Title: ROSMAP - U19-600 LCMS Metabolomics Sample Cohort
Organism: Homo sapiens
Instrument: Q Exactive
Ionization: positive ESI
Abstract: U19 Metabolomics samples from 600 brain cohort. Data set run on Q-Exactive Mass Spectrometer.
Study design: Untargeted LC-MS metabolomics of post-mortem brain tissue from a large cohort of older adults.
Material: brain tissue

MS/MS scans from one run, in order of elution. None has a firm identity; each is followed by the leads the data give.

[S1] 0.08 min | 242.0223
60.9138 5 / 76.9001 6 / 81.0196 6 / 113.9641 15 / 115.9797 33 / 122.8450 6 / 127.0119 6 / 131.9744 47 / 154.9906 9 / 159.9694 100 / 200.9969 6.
Reads as inorganic or metal-containing ion.

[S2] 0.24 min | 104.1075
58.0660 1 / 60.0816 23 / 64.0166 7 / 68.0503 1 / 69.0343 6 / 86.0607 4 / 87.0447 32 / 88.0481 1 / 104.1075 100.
Ion formula C5H14NO+; adduct and structure open.

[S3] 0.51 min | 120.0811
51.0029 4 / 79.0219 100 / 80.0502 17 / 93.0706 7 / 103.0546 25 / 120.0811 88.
Ion formula C8H10N+; adduct and structure open. A better scan would help confirm this.

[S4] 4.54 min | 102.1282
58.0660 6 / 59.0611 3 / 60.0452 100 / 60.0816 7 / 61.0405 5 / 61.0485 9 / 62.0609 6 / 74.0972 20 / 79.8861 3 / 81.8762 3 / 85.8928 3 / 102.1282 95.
Ion formula C6H16N+; adduct and structure open.

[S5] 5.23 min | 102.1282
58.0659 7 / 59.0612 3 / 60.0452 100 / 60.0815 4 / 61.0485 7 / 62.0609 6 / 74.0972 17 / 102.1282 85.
Ion formula C6H16N+; adduct and structure open.

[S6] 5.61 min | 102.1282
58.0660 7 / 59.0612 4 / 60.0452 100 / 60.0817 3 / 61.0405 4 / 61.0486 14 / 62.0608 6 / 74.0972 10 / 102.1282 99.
Ion formula C6H16N+; adduct and structure open. Much of the strong signal is not assigned to this ion.

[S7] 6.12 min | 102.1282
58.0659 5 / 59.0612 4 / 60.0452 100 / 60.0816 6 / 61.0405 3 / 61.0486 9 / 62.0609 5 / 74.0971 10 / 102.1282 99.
Ion formula C6H16N+; adduct and structure open.

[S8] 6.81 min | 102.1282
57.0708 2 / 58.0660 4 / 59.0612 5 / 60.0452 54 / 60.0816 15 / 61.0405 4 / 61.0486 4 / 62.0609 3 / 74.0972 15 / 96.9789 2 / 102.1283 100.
Likely formula C6H15N ([M+H]+, ion C6H16N+).

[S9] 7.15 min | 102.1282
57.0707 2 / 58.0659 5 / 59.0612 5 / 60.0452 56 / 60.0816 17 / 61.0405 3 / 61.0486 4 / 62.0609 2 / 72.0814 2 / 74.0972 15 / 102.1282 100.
Likely formula C6H15N ([M+H]+, ion C6H16N+).

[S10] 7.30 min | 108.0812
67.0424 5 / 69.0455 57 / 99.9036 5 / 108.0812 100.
Ion formula C7H10N+; adduct and structure open. Possibly formed in the source.

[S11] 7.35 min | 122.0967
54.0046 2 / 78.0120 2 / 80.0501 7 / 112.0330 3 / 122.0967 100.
Best ion formula, uncertain: C8H12N+.

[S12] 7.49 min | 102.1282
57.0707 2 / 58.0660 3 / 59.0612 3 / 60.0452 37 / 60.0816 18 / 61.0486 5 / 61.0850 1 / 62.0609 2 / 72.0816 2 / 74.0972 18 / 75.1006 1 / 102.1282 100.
Likely formula C6H15N ([M+H]+, ion C6H16N+).

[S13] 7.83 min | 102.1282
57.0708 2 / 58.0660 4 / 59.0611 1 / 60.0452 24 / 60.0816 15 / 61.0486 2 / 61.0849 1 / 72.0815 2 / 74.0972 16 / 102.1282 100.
Best ion formula, uncertain: C6H16N+.
Assigned peaks: 57.0708 C4H9+ loss of C2H7N | 58.0660 C3H8N+ loss of C3H8 | 60.0816 C3H10N+ loss of C3H6 | 72.0815 C4H10N+ loss of C2H6 | 74.0972 C4H12N+ loss of C2H4 | 102.1282 C6H16N+ precursor

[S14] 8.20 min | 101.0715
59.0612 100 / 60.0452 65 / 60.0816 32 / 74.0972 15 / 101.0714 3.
Best ion formula, uncertain: C4H9N2O+.
Assigned peaks: 59.0612 C2H7N2+ loss of C2H2O | 60.0452 C2H6NO+ loss of C2H3N | 101.0714 C4H9N2O+ precursor

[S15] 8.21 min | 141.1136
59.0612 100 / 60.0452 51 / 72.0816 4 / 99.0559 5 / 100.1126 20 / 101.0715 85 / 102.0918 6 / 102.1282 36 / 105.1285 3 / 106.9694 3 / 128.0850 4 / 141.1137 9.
Likely formula C6H12N4 ([M+H]+, ion C6H13N4+). Much of the strong signal is not assigned to this ion.

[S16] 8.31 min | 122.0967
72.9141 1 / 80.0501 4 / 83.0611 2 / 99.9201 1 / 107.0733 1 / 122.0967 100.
Likely formula C8H11N ([M+H]+, ion C8H12N+).
Assigned peaks: 80.0501 C5H6N+ loss of C3H6 | 107.0733 C7H9N+• | 122.0967 C8H12N+ precursor
Ranked candidates: 0.38 3-propan-2-ylpyridine, CC(C)c1cccnc1 as [M+H]+ | 0.22 4-propan-2-ylpyridine, CC(C)c1ccncc1 as [M+H]+ | 0.03 1-propylpyridin-1-ium, CCC[n+]1ccccc1 as [M]+ | 0.37 something else
